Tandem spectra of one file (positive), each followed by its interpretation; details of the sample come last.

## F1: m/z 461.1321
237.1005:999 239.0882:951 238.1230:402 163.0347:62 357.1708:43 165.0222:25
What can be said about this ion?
Tentative formulas, best first: C17H25N4O9S+ (score 0.15, explains 91%). Retention time: 12.1 min.

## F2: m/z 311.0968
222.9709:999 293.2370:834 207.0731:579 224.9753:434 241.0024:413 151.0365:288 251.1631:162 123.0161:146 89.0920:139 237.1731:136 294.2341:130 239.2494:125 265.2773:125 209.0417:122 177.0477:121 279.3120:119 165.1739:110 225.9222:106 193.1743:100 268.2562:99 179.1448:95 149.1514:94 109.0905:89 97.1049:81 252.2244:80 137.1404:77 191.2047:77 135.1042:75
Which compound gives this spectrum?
Reads as siloxane background ion. This scan alone may not settle the call. Estimated probability 0.93. Retention time: 12.1 min.

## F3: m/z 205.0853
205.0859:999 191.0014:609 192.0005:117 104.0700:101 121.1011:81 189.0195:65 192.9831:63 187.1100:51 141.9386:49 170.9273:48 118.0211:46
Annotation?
Tentative composition C12H13O3+. This scan alone may not settle the call. Retention time: 12.1 min.

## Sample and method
Sample origin: Homo sapiens
MS platform: LTQ Velos ETD
Run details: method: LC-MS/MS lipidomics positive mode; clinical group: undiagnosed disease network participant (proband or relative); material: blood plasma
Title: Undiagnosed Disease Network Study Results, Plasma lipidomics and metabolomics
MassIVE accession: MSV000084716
